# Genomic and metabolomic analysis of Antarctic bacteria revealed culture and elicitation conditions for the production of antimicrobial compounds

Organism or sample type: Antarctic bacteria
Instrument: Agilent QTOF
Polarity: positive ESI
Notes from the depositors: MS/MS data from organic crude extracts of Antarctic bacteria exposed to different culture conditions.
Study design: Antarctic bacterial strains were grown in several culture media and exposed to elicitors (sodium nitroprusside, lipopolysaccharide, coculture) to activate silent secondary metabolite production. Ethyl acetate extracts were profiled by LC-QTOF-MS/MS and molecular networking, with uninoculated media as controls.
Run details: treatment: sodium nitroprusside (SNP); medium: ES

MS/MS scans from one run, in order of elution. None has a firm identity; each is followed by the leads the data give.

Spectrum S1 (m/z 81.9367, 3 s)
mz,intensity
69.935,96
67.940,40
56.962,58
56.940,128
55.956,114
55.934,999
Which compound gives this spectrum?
Reads as inorganic or metal-containing ion.

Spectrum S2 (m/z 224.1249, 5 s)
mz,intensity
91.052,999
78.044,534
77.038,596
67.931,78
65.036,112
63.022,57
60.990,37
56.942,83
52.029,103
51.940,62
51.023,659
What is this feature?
Best ion formula, uncertain: C12H18NO3+. A better scan would help confirm this. Some main peaks are unassigned, so the spectrum may be mixed.

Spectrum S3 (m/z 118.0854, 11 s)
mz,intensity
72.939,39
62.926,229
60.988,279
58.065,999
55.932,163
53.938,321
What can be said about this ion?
Best ion formula, uncertain: C5H12NO2+. Likely class: Carboxylic acids and derivatives.
Peak formulas, by exact mass: 58.065: C3H8N+ (C2H4O2 lost)

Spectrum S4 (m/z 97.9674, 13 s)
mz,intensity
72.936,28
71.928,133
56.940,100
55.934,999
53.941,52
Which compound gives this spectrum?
Reads as inorganic or metal-containing ion.

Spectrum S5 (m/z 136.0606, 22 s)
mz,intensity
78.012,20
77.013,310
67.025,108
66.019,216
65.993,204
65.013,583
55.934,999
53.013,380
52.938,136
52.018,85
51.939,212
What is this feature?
The ion is C5H6N5+. Some main peaks are unassigned, so the spectrum may be mixed.

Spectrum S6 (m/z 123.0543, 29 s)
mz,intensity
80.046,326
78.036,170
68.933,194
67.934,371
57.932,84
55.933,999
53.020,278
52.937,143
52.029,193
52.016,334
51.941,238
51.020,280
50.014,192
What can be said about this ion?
The ion is C6H7N2O+. A better scan would help confirm this. Some main peaks are unassigned, so the spectrum may be mixed.

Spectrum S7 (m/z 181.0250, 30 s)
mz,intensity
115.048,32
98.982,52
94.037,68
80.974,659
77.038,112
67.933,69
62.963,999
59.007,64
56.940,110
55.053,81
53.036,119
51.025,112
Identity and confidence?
Reads as inorganic or metal-containing ion.

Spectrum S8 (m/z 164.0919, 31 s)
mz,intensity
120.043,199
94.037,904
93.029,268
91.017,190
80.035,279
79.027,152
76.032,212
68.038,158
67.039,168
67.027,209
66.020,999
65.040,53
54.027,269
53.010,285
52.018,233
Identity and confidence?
Best ion formula, uncertain: C7H10N5+.
Structure candidates for C7H9N5 [M+H]+, most likely first: 6-dimethylaminopurine, CN(C)c1ncnc2nc[nH]c12, p=0.39; not listed, p=0.61
Peak formulas, by exact mass: 67.027: C3H3N2+ (C4H7N3 lost); 52.018: C3H2N+ (C4H8N4 lost)

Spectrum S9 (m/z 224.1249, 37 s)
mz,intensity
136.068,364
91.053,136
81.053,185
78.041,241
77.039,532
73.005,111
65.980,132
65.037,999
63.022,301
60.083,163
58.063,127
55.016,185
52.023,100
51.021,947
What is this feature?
The ion is C12H18NO3+. A better scan would help confirm this.
Peak formulas, by exact mass: 91.053: C7H7+ (C5H11NO3 lost); 77.039: C6H5+ (C6H13NO3 lost); 65.037: C5H5+ (C7H13NO3 lost); 63.022: C5H3+ (C7H15NO3 lost); 58.063: C3H8N+ (C9H10O3 lost); 51.021: C4H3+ (C8H15NO3 lost)

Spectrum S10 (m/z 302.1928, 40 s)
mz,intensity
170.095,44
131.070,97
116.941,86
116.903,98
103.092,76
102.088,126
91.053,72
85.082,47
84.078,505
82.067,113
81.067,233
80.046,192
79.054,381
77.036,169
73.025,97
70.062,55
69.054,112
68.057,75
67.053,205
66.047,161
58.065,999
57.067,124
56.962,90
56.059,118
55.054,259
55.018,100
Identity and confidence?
Best ion formula, uncertain: C15H28NO5+. A better scan would help confirm this.
Structure candidates for C15H27NO5 [M+H]+, most likely first: CC1(C)CC(OC(=O)CCC(=O)O)CC(C)(C)N1CCO, p=0.14; CCON1C(C)(C)CC(OC(=O)CCC(=O)O)CC1(C)C, p=0.12; CC(O)N1C(C)(C)CC(OC(=O)CCC(=O)O)CC1(C)C, p=0.08; 2-(2,2,6,6-tetramethylpiperidin-4-yl)oxyhexanedioic acid, CC1(C)CC(OC(CCCC(=O)O)C(=O)O)CC(C)(C)N1, p=0.04; not listed, p=0.62
Peak formulas, by exact mass: 170.095: C12H12N+ (C3H16O5 lost); 131.070: C6H11O3+ (C9H17NO2 lost); 91.053: C7H7+; 79.054: C6H7+; 67.053: C5H7+; 58.065: C3H8N+; 55.054: C4H7+; 55.018: C3H3O+

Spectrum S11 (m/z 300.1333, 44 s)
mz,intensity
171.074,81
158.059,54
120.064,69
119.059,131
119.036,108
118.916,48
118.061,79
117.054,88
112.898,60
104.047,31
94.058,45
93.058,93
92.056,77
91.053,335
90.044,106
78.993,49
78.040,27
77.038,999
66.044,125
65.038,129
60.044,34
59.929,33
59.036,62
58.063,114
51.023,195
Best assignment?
Likely formula C16H17N3O3 ([M+H]+, ion C16H18N3O3+).
Peak formulas, by exact mass: 171.074: C7H11N2O3+ (C9H7N lost); 158.059: C10H8NO+ (C6H10N2O2 lost); 120.064: C4H10NO3+ (C12H8N2 lost); 119.059: C7H7N2+ (C9H11NO3 lost); 118.061: C3H8N3O2+ (C13H10O lost); 117.054: C5H9O3+ (C11H9N3 lost); 91.053: C7H7+; 77.038: C6H5+; 65.038: C5H5+; 51.023: C4H3+

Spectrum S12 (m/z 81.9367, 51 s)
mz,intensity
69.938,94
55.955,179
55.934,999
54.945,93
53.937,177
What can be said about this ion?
Reads as inorganic or metal-containing ion.

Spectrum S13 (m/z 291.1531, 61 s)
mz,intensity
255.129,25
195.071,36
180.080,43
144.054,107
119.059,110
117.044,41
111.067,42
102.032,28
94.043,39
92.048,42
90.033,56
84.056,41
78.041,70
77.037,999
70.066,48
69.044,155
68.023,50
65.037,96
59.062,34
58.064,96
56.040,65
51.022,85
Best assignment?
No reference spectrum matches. Candidate ion formulas, none certain: C12H23N2O6+ (score 0.22, explains 78%). By mass alone: 69.044 C3H5N2+, 58.064 C3H8N+.

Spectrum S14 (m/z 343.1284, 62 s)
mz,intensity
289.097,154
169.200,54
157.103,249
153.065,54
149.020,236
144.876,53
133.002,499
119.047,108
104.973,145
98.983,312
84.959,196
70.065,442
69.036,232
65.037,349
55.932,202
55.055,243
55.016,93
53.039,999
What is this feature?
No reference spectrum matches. No confident formula. Neutral losses: 3 H2O to 289.097. By mass alone: 70.065 C4H8N+, 55.055 C4H7+, 53.039 C4H5+. Commonly read as 70.065 (proline immonium), though other structures fit.

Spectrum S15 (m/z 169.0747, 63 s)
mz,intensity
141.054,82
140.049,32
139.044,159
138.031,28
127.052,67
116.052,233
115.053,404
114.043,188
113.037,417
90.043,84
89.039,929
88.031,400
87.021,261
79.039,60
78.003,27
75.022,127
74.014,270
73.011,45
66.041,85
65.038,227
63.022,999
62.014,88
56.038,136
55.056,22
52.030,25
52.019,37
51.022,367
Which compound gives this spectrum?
Tentatively Norharman, c1ccc2c(c1)[nH]c1cnccc12 (C11H8N2, [M+H]+).
Structure candidates for C11H8N2 [M+H]+, most likely first: Norharman, c1ccc2c(c1)[nH]c1cnccc12, p=0.52; C1=Cc2c[nH]c3cccc(c23)C=N1, p=0.04; not listed, p=0.44
Peak formulas, by exact mass: 115.053: C9H7+ (C2H2N2 lost); 113.037: C9H5+ (C2H4N2 lost); 89.039: C7H5+ (C4H4N2 lost); 65.038: C5H5+ (C6H4N2 lost); 63.022: C5H3+ (C6H6N2 lost); 51.022: C4H3+ (C7H6N2 lost)

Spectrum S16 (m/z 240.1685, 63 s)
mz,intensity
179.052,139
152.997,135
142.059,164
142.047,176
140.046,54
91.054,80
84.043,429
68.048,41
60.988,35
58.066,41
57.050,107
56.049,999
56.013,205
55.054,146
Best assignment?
Best ion formula, uncertain: C12H22N3O2+. A better scan would help confirm this.
Peak formulas, by exact mass: 142.059: C5H8N3O2+ (C7H14 lost); 140.046: C5H6N3O2+ (C7H16 lost); 91.054: C7H7+ (C5H15N3O2 lost); 84.043: C4H6NO+ (C8H16N2O lost); 68.048: C4H6N+ (C8H16N2O2 lost); 58.066: C3H8N+ (C9H14N2O2 lost); 56.049: C3H6N+ (C9H16N2O2 lost); 56.013: C2H2NO+ (C10H20N2O lost); 55.054: C4H7+ (C8H15N3O2 lost)
